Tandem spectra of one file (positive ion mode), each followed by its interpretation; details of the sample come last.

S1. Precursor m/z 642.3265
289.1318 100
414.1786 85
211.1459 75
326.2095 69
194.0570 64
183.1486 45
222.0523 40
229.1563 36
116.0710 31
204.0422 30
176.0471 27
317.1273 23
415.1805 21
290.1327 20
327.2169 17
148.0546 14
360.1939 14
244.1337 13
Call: Small ions: 116.0710 C5H10NO2+. No confident formula. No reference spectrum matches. Retention 3.1 min.

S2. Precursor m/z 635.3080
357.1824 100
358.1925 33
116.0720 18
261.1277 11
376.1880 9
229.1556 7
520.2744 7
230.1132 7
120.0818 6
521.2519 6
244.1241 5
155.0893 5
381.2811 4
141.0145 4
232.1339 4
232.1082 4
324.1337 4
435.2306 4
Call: Small ions: 120.0818 C8H10N+, 116.0720 C5H10NO2+. No confident formula. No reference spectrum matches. Retention 3.4 min.

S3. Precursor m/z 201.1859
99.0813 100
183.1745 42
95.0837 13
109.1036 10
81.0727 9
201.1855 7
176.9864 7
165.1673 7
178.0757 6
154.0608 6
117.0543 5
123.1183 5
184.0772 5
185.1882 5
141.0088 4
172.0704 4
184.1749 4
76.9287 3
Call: Ion C12H25O2+, likely [M+H]+ of C12H24O2; structure open. (p = 0.77). Retention 3.6 min.
Peak assignments: 99.0813 = C6H11O+ | 123.1183 = C9H15+ loss of C3H10O2 | 183.1745 = C12H23O+ loss of H2O | 201.1855 = C12H25O2+ precursor
Chance of each structure for C12H24O2 [M+H]+: 4-hydroxydodecan-2-one, CCCCCCCCC(O)CC(C)=O: 0.14 | something else: 0.86

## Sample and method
Study organism: Homo sapiens
Acquired on: maXis
Sample metadata: setting: anaerobic; extract: SPE, 100% methanol elution; medium: tryptic soy broth; material: culture supernatant; strain: Clostridium hathewayi WAL-18680; method: C18 reverse phase, positive ESI, maXis Impact HD
Study: HMP cultures full set
Tags: bacteria, cultures, gut
